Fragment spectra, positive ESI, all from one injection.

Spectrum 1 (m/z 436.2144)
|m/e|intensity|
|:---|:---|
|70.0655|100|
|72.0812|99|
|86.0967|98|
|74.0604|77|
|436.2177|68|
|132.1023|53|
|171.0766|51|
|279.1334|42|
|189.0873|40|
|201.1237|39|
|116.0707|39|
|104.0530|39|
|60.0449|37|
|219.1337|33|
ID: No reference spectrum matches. Formula: undetermined. Fragments with one fitting formula: 116.0707 C5H10NO2+, 86.0967 C5H12N+, 74.0604 C3H8NO+, 72.0812 C4H10N+, 70.0655 C4H8N+, 60.0449 C2H6NO+. Possible markers: 86.0967 (leucine or isoleucine immonium), 70.0655 (proline immonium). Retention time: 74 s.

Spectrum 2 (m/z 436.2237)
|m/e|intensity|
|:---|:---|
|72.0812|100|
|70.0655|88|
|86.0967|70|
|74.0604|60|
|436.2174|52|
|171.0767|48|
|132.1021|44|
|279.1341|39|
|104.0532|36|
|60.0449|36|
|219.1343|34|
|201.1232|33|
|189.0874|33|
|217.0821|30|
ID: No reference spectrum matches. Formula: undetermined. Fragments with one fitting formula: 86.0967 C5H12N+, 74.0604 C3H8NO+, 72.0812 C4H10N+, 70.0655 C4H8N+, 60.0449 C2H6NO+. Possible markers: 86.0967 (leucine or isoleucine immonium), 70.0655 (proline immonium). Retention time: 76 s.

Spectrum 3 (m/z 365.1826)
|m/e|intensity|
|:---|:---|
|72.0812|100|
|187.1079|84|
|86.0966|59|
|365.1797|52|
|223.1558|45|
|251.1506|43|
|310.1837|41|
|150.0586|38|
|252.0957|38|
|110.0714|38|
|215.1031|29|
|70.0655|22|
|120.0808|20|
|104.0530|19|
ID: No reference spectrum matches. Formula: undetermined. Fragments with one fitting formula: 86.0966 C5H12N+, 72.0812 C4H10N+, 70.0655 C4H8N+. Possible markers: 86.0966 (leucine or isoleucine immonium), 70.0655 (proline immonium). Retention time: 76 s.

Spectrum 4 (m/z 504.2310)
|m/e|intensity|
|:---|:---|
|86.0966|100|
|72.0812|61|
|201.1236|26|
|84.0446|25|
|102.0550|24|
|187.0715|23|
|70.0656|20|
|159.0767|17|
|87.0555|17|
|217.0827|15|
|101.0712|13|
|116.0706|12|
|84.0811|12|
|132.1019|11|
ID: Best ion formula, uncertain: C20H34N5O10+. This scan alone may not settle the call. Estimated probability 0.56. Retention time: 77 s.
Assigned peaks: 70.0656 = C4H8N+; 72.0812 = C4H10N+; 84.0446 = C4H6NO+; 84.0811 = C5H10N+; 86.0966 = C5H12N+; 87.0555 = C3H7N2O+; 101.0712 = C4H9N2O+; 102.0550 = C4H8NO2+; 116.0706 = C5H10NO2+; 132.1019 = C6H14NO2+; 159.0767 = C6H11N2O3+; 187.0715 = C7H11N2O4+; 201.1236 = C9H17N2O3+; 217.0827 = C8H13N2O5+

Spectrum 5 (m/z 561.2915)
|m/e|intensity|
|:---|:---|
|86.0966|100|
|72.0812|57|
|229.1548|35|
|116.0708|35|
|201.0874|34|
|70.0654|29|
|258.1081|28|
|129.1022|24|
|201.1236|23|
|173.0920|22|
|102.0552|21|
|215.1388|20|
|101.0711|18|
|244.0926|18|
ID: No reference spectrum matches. Formula: undetermined. Fragments with one fitting formula: 116.0708 C5H10NO2+, 102.0552 C4H8NO2+, 101.0711 C4H9N2O+, 86.0966 C5H12N+, 72.0812 C4H10N+, 70.0654 C4H8N+. Possible markers: 86.0966 (leucine or isoleucine immonium), 70.0654 (proline immonium). Retention time: 77 s.

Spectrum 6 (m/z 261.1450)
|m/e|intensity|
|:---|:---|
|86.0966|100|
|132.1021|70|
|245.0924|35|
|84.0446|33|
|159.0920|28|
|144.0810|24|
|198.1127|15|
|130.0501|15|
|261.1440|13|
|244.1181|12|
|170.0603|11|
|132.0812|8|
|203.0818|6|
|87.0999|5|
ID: Tentatively gamma-Glutamylleucine, CC(C)CC(NC(=O)CCC(N)C(=O)O)C(=O)O or a related isomer (C11H20N2O5, [M+H]+). Class: Carboxylic acids and derivatives. Estimated probability 0.52. Retention time: 78 s.
Assigned peaks: 84.0446 = C4H6NO+; 86.0966 = C5H12N+; 130.0501 = C5H8NO3+; 132.0812 = C9H10N+; 132.1021 = C6H14NO2+; 144.0810 = C10H10N+; 159.0920 = C10H11N2+; 198.1127 = C10H16NO3+ (CH5NO2 lost); 244.1181 = C11H18NO5+ (NH3 lost); 261.1440 = C11H21N2O5+ precursor
Possible structures for C11H20N2O5 [M+H]+ (probability): 0.52 gamma-Glutamylleucine, CC(C)CC(NC(=O)CCC(N)C(=O)O)C(=O)O; 0.05 gamma-Glu-Ile, CCC(C)C(NC(=O)CCC(N)C(=O)O)C(=O)O; 0.43 other

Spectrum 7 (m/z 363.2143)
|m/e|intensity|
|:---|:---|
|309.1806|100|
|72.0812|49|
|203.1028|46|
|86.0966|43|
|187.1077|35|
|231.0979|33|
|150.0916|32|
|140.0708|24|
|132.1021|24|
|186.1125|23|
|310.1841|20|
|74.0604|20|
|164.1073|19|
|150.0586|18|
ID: Likely formula C16H30N2O7 ([M+H]+, ion C16H31N2O7+). Estimated probability 0.77. Retention time: 78 s.
Assigned peaks: 72.0812 = C4H10N+; 74.0604 = C3H8NO+; 86.0966 = C5H12N+; 132.1021 = C6H14NO2+; 140.0708 = C7H10NO2+; 150.0916 = C9H12NO+; 164.1073 = C10H14NO+; 186.1125 = C9H16NO3+; 187.1077 = C8H15N2O3+; 203.1028 = C8H15N2O4+; 231.0979 = C9H15N2O5+; 309.1806 = C16H25N2O4+ (3 H2O lost)

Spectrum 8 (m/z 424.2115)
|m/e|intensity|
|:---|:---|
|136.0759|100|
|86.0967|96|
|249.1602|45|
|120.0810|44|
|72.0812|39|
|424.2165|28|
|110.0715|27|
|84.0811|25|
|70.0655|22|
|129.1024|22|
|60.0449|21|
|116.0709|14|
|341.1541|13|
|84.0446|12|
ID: Tentatively Tyr-Leu-Glu, CC(C)CC(NC(=O)C(N)Cc1ccc(O)cc1)C(=O)NC(CCC(=O)O)C(=O)O or a related isomer (C20H29N3O7, [M+H]+). Class: Polypeptides. Estimated probability 0.52. Retention time: 79 s.
Assigned peaks: 60.0449 = C2H6NO+; 70.0655 = C4H8N+; 72.0812 = C4H10N+; 84.0446 = C4H6NO+; 84.0811 = C5H10N+; 86.0967 = C5H12N+; 110.0715 = C5H8N3+; 116.0709 = C5H10NO2+; 129.1024 = C6H13N2O+; 136.0759 = C8H10NO+; 249.1602 = C14H21N2O2+
Possible structures for C20H29N3O7 [M+H]+ (probability): 0.10 Tyr-Leu-Glu, CC(C)CC(NC(=O)C(N)Cc1ccc(O)cc1)C(=O)NC(CCC(=O)O)C(=O)O; 0.04 Leu-Tyr-Glu, CC(C)CC(N)C(=O)NC(Cc1ccc(O)cc1)C(=O)NC(CCC(=O)O)C(=O)O; 0.04 Tyr-Ile-Glu, CCC(C)C(NC(=O)C(N)Cc1ccc(O)cc1)C(=O)NC(CCC(=O)O)C(=O)O; 0.82 other

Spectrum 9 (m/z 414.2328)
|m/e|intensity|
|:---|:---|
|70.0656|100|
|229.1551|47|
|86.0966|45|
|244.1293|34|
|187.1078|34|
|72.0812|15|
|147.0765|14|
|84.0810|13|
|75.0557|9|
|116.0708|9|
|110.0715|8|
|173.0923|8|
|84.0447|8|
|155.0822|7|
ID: Best ion formula, uncertain: C18H32N5O6+. Estimated probability 0.56. Retention time: 79 s.
Assigned peaks: 70.0656 = C4H8N+; 72.0812 = C4H10N+; 75.0557 = C2H7N2O+; 84.0447 = C4H6NO+; 84.0810 = C5H10N+; 86.0966 = C5H12N+; 110.0715 = C5H8N3+; 116.0708 = C5H10NO2+; 147.0765 = C5H11N2O3+; 155.0822 = C7H11N2O2+; 173.0923 = C7H13N2O3+; 187.1078 = C8H15N2O3+; 229.1551 = C11H21N2O3+; 244.1293 = C10H18N3O4+

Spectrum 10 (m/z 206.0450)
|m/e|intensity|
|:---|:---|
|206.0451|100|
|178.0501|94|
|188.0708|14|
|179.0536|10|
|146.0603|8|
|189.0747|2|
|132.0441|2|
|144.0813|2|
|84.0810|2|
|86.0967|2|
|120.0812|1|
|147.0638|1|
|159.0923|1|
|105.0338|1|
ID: [M+H]+ of C10H7NO4, probably xanthurenic acid, O=C(O)c1cc(O)c2cccc(O)c2n1. Class: Quinolines and derivatives. Estimated probability 0.75. Retention time: 79 s.
Assigned peaks: 178.0501 = C9H8NO3+ (CO lost); 206.0451 = C10H8NO4+ precursor
Possible structures for C10H7NO4 [M+H]+ (probability): 0.75 xanthurenic acid, O=C(O)c1cc(O)c2cccc(O)c2n1; 0.25 other

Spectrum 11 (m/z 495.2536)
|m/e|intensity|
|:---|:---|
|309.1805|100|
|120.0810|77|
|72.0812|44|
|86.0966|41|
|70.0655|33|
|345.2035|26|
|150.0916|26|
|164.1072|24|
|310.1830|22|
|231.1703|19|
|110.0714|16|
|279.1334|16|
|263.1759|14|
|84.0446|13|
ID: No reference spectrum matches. Formula: undetermined. Fragments with one fitting formula: 86.0966 C5H12N+, 84.0446 C4H6NO+, 72.0812 C4H10N+, 70.0655 C4H8N+. Possible markers: 86.0966 (leucine or isoleucine immonium), 70.0655 (proline immonium). Retention time: 79 s.

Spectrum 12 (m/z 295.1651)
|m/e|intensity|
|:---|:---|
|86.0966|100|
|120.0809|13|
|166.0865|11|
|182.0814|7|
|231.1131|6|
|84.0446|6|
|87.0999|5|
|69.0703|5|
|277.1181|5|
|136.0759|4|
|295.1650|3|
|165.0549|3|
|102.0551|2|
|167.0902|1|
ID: Tentatively H-Leu-Tyr-OH, CC(C)CC(N)C(=O)NC(Cc1ccc(O)cc1)C(=O)O or a related isomer (C15H22N2O4, [M+H]+). Class: Carboxylic acids and derivatives. Estimated probability 0.56. Retention time: 79 s.
Assigned peaks: 69.0703 = C5H9+; 84.0446 = C4H6NO+; 86.0966 = C5H12N+; 166.0865 = C9H12NO2+; 182.0814 = C9H12NO3+; 231.1131 = C13H15N2O2+ (C2H8O2 lost); 295.1650 = C15H23N2O4+ precursor
Possible structures for C15H22N2O4 [M+H]+ (probability): 0.56 H-Leu-Tyr-OH, CC(C)CC(N)C(=O)NC(Cc1ccc(O)cc1)C(=O)O; 0.11 Ile-Tyr, CCC(C)C(N)C(=O)NC(Cc1ccc(O)cc1)C(=O)O; 0.33 other

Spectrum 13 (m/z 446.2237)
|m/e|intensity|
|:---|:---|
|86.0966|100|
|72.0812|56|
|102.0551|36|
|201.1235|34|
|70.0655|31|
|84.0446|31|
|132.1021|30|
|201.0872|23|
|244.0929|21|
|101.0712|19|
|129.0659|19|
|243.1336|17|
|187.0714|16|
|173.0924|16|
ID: Best ion formula, uncertain: C18H32N5O8+. This ion alone may not settle the call. Estimated probability 0.51. Retention time: 80 s.
Assigned peaks: 70.0655 = C4H8N+; 72.0812 = C4H10N+; 84.0446 = C4H6NO+; 86.0966 = C5H12N+; 101.0712 = C4H9N2O+; 102.0551 = C4H8NO2+; 129.0659 = C5H9N2O2+; 132.1021 = C6H14NO2+; 173.0924 = C7H13N2O3+; 187.0714 = C7H11N2O4+; 201.0872 = C8H13N2O4+; 201.1235 = C9H17N2O3+; 243.1336 = C11H19N2O4+; 244.0929 = C9H14N3O5+

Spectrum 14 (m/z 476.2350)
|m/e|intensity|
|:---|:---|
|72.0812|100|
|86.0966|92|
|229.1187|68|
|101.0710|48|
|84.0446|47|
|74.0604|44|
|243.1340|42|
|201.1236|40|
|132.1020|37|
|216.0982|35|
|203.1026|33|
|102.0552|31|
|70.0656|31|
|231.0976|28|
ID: Best ion formula, uncertain: C19H34N5O9+. Estimated probability 0.53. Retention time: 80 s.
Assigned peaks: 70.0656 = C4H8N+; 72.0812 = C4H10N+; 74.0604 = C3H8NO+; 84.0446 = C4H6NO+; 86.0966 = C5H12N+; 101.0710 = C4H9N2O+; 102.0552 = C4H8NO2+; 132.1020 = C6H14NO2+; 201.1236 = C9H17N2O3+; 203.1026 = C8H15N2O4+; 216.0982 = C8H14N3O4+; 229.1187 = C10H17N2O4+; 231.0976 = C9H15N2O5+; 243.1340 = C11H19N2O4+

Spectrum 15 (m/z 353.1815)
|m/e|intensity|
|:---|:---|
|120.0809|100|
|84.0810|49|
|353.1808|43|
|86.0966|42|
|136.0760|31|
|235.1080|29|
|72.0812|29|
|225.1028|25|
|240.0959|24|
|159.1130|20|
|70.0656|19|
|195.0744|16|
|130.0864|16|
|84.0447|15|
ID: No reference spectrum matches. Formula: undetermined. Fragments with one fitting formula: 86.0966 C5H12N+, 84.0810 C5H10N+, 84.0447 C4H6NO+, 72.0812 C4H10N+, 70.0656 C4H8N+. Possible markers: 86.0966 (leucine or isoleucine immonium), 84.0810 (lysine or pipecolate immonium), 84.0447 (glutamate or glutamine fragment). Retention time: 80 s.

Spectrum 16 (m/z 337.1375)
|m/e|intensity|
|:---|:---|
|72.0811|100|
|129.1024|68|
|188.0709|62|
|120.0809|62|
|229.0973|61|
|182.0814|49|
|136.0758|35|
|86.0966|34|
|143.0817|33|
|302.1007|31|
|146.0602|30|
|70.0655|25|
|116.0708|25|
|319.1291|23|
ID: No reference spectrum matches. Ranked ion formulas (unconfirmed): C16H21N2O6+ 0.22. Mass differences fit H2O to 319.1291, H2O + NH3 to 302.1007. Fragments with one fitting formula: 116.0708 C5H10NO2+, 86.0966 C5H12N+, 72.0811 C4H10N+, 70.0655 C4H8N+. Possible markers: 86.0966 (leucine or isoleucine immonium), 70.0655 (proline immonium). Retention time: 80 s.

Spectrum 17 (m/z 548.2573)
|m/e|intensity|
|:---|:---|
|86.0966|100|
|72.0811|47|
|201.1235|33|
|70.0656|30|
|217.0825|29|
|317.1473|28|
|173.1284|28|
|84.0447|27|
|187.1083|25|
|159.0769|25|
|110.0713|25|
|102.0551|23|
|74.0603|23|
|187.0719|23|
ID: Best ion formula, uncertain: C22H38N5O11+. This scan alone may not settle the call. Estimated probability 0.72. Retention time: 80 s.
Assigned peaks: 70.0656 = C4H8N+; 72.0811 = C4H10N+; 74.0603 = C3H8NO+; 84.0447 = C4H6NO+; 86.0966 = C5H12N+; 102.0551 = C4H8NO2+; 110.0713 = C5H8N3+; 159.0769 = C6H11N2O3+; 173.1284 = C8H17N2O2+; 187.0719 = C7H11N2O4+; 187.1083 = C8H15N2O3+; 201.1235 = C9H17N2O3+; 217.0825 = C8H13N2O5+

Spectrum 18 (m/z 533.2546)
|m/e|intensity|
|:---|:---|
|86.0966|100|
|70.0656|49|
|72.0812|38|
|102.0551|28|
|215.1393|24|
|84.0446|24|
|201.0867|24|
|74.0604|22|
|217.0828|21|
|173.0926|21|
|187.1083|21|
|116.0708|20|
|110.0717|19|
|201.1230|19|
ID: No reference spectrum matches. Ranked ion formulas (unconfirmed): C20H41N2O14+ 0.17. Fragments with one fitting formula: 116.0708 C5H10NO2+, 102.0551 C4H8NO2+, 86.0966 C5H12N+, 84.0446 C4H6NO+, 74.0604 C3H8NO+, 72.0812 C4H10N+, 70.0656 C4H8N+. Possible markers: 86.0966 (leucine or isoleucine immonium), 84.0446 (glutamate or glutamine fragment), 70.0656 (proline immonium). Retention time: 81 s.

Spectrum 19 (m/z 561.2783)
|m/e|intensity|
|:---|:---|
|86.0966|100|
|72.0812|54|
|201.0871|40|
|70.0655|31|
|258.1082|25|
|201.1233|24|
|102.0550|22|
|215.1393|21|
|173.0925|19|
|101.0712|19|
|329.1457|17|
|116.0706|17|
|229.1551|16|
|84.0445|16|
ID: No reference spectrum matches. Formula: undetermined. Fragments with one fitting formula: 116.0706 C5H10NO2+, 102.0550 C4H8NO2+, 101.0712 C4H9N2O+, 86.0966 C5H12N+, 84.0445 C4H6NO+, 72.0812 C4H10N+, 70.0655 C4H8N+. Possible markers: 86.0966 (leucine or isoleucine immonium), 84.0445 (glutamate or glutamine fragment), 70.0655 (proline immonium). Retention time: 81 s.

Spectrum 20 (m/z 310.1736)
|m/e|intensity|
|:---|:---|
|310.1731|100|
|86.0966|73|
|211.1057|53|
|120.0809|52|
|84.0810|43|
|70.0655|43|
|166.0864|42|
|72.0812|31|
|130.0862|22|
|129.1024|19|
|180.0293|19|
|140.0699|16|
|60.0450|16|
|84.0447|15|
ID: Likely formula C13H25N3O4 ([M+Na]+, ion C13H25N3NaO4+). Estimated probability 0.73. Retention time: 81 s.
Assigned peaks: 60.0450 = C2H6NO+; 70.0655 = C4H8N+; 72.0812 = C4H10N+; 84.0447 = C4H6NO+; 84.0810 = C5H10N+; 86.0966 = C5H12N+; 129.1024 = C6H13N2O+; 130.0862 = C6H12NO2+; 140.0699 = C7H10NO2+; 166.0864 = C9H12NO2+; 211.1057 = C8H16N2NaO3+ (C5H9NO lost); 310.1731 = C13H25N3NaO4+ precursor

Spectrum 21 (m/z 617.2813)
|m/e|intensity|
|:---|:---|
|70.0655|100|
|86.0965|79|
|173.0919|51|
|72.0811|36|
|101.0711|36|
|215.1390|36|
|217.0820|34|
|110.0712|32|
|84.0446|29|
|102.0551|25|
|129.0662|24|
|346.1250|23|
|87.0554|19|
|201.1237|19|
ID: Likely formula C25H40N6O12 ([M+H]+, ion C25H41N6O12+). This scan alone may not settle the call. Estimated probability 0.90. Retention time: 81 s.
Assigned peaks: 70.0655 = C4H8N+; 72.0811 = C4H10N+; 84.0446 = C4H6NO+; 86.0965 = C5H12N+; 87.0554 = C3H7N2O+; 101.0711 = C4H9N2O+; 102.0551 = C4H8NO2+; 110.0712 = C5H8N3+; 129.0662 = C5H9N2O2+; 173.0919 = C7H13N2O3+; 201.1237 = C9H17N2O3+; 215.1390 = C10H19N2O3+; 346.1250 = C13H20N3O8+

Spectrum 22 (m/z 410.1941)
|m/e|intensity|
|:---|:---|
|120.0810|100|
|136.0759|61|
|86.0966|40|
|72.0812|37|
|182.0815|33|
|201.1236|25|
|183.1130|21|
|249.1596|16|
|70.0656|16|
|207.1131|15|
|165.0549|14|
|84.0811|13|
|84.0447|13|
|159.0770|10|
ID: Tentatively Glu-Val-Tyr, CC(C)C(NC(=O)C(N)CCC(=O)O)C(=O)NC(Cc1ccc(O)cc1)C(=O)O or a related isomer (C19H27N3O7, [M+H]+). This scan alone may not settle the call. Estimated probability 0.50. Retention time: 82 s.
Assigned peaks: 70.0656 = C4H8N+; 72.0812 = C4H10N+; 84.0447 = C4H6NO+; 84.0811 = C5H10N+; 86.0966 = C5H12N+; 136.0759 = C8H10NO+; 159.0770 = C6H11N2O3+; 165.0549 = C9H9O3+; 182.0815 = C9H12NO3+; 183.1130 = C9H15N2O2+; 201.1236 = C9H17N2O3+; 207.1131 = C11H15N2O2+; 249.1596 = C14H21N2O2+
Possible structures for C19H27N3O7 [M+H]+ (probability): 0.12 Val-Glu-Tyr, CC(C)C(N)C(=O)NC(CCC(=O)O)C(=O)NC(Cc1ccc(O)cc1)C(=O)O; 0.07 Glu-Val-Tyr, CC(C)C(NC(=O)C(N)CCC(=O)O)C(=O)NC(Cc1ccc(O)cc1)C(=O)O; 0.81 other

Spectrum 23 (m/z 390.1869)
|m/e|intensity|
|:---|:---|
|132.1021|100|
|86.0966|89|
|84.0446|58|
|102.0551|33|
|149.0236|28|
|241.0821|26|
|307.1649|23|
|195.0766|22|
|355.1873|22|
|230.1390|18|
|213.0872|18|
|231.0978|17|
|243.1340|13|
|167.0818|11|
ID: Tentatively Glu-Glu-Leu, CC(C)CC(NC(=O)C(CCC(=O)O)NC(=O)C(N)CCC(=O)O)C(=O)O or a related isomer (C16H27N3O8, [M+H]+). Class: Polypeptides. Estimated probability 0.52. Retention time: 82 s.
Assigned peaks: 84.0446 = C4H6NO+; 86.0966 = C5H12N+; 102.0551 = C4H8NO2+; 132.1021 = C6H14NO2+; 149.0236 = C8H5O3+; 167.0818 = C8H11N2O2+; 195.0766 = C9H11N2O3+; 213.0872 = C9H13N2O4+; 230.1390 = C11H20NO4+; 231.0978 = C9H15N2O5+; 241.0821 = C10H13N2O5+; 243.1340 = C11H19N2O4+
Possible structures for C16H27N3O8 [M+H]+ (probability): 0.34 Glu-Glu-Leu, CC(C)CC(NC(=O)C(CCC(=O)O)NC(=O)C(N)CCC(=O)O)C(=O)O; 0.10 Glu-Glu-Ile, CCC(C)C(NC(=O)C(CCC(=O)O)NC(=O)C(N)CCC(=O)O)C(=O)O; 0.56 other

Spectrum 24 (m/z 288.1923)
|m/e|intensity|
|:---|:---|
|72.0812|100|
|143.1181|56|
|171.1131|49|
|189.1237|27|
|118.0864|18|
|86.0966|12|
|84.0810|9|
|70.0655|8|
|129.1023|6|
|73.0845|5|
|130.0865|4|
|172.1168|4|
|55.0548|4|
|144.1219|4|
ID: Tentatively Val-Ala-Val, CC(NC(=O)C(N)C(C)C)C(=O)NC(C(=O)O)C(C)C or a related isomer (C13H25N3O4, [M+H]+). Class: Polypeptides. Estimated probability 0.52. Retention time: 82 s.
Assigned peaks: 70.0655 = C4H8N+; 72.0812 = C4H10N+; 84.0810 = C5H10N+; 86.0966 = C5H12N+; 118.0864 = C5H12NO2+; 129.1023 = C6H13N2O+; 130.0865 = C6H12NO2+; 143.1181 = C7H15N2O+; 171.1131 = C8H15N2O2+; 189.1237 = C8H17N2O3+ (C5H9NO lost)
Possible structures for C13H25N3O4 [M+H]+ (probability): 0.52 Val-Ala-Val, CC(NC(=O)C(N)C(C)C)C(=O)NC(C(=O)O)C(C)C; 0.48 other

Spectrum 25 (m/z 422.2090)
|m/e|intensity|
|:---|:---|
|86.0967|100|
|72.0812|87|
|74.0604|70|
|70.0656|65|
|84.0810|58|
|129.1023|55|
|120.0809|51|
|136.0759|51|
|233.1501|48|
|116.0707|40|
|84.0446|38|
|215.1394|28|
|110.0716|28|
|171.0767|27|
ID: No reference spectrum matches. Formula: undetermined. Fragments with one fitting formula: 116.0707 C5H10NO2+, 86.0967 C5H12N+, 84.0810 C5H10N+, 84.0446 C4H6NO+, 74.0604 C3H8NO+, 72.0812 C4H10N+, 70.0656 C4H8N+. Possible markers: 86.0967 (leucine or isoleucine immonium), 84.0810 (lysine or pipecolate immonium), 84.0446 (glutamate or glutamine fragment). Retention time: 83 s.

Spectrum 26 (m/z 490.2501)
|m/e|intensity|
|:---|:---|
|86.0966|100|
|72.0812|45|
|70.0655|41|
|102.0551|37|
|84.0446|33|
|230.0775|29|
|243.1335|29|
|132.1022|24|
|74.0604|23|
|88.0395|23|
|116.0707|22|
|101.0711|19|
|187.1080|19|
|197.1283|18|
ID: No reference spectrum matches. Formula: undetermined. Fragments with one fitting formula: 116.0707 C5H10NO2+, 102.0551 C4H8NO2+, 101.0711 C4H9N2O+, 88.0395 C3H6NO2+, 86.0966 C5H12N+, 84.0446 C4H6NO+, 74.0604 C3H8NO+, 72.0812 C4H10N+, 70.0655 C4H8N+. Possible markers: 86.0966 (leucine or isoleucine immonium), 84.0446 (glutamate or glutamine fragment), 70.0655 (proline immonium). Retention time: 83 s.

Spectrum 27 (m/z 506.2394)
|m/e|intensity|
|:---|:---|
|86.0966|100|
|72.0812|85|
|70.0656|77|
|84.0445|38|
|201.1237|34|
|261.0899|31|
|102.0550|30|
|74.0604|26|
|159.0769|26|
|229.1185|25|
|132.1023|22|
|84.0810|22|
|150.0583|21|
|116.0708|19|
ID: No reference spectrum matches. Formula: undetermined. Fragments with one fitting formula: 116.0708 C5H10NO2+, 102.0550 C4H8NO2+, 86.0966 C5H12N+, 84.0810 C5H10N+, 84.0445 C4H6NO+, 74.0604 C3H8NO+, 72.0812 C4H10N+, 70.0656 C4H8N+. Possible markers: 86.0966 (leucine or isoleucine immonium), 84.0810 (lysine or pipecolate immonium), 84.0445 (glutamate or glutamine fragment). Retention time: 83 s.

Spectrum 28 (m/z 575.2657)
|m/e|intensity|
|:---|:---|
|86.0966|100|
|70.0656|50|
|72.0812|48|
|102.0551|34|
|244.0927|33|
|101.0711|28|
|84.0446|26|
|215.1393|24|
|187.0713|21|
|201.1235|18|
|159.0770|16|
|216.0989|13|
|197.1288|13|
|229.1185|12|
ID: Best ion formula, uncertain: C23H39N6O11+. This ion alone may not settle the call. Estimated probability 0.74. Retention time: 84 s.
Assigned peaks: 70.0656 = C4H8N+; 72.0812 = C4H10N+; 84.0446 = C4H6NO+; 86.0966 = C5H12N+; 101.0711 = C4H9N2O+; 102.0551 = C4H8NO2+; 159.0770 = C6H11N2O3+; 187.0713 = C7H11N2O4+; 197.1288 = C10H17N2O2+; 201.1235 = C9H17N2O3+; 215.1393 = C10H19N2O3+; 216.0989 = C8H14N3O4+; 244.0927 = C9H14N3O5+

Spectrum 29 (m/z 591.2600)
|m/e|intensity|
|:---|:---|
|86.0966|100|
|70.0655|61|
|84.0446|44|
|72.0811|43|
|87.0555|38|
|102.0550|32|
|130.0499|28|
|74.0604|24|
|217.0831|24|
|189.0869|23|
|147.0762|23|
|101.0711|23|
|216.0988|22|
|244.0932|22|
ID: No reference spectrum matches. Ranked ion formulas (unconfirmed): C22H43N2O16+ 0.14. Fragments with one fitting formula: 147.0762 C5H11N2O3+, 130.0499 C5H8NO3+, 102.0550 C4H8NO2+, 101.0711 C4H9N2O+, 87.0555 C3H7N2O+, 86.0966 C5H12N+, 84.0446 C4H6NO+, 74.0604 C3H8NO+, 72.0811 C4H10N+, 70.0655 C4H8N+. Possible markers: 86.0966 (leucine or isoleucine immonium), 84.0446 (glutamate or glutamine fragment), 70.0655 (proline immonium). Retention time: 84 s.

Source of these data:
Sample origin: Mus musculus
Acquired on: Q Exactive
Material: feces
Strain: C57BL/6N
Method: C18 UHPLC, Q Exactive, positive mode
Title: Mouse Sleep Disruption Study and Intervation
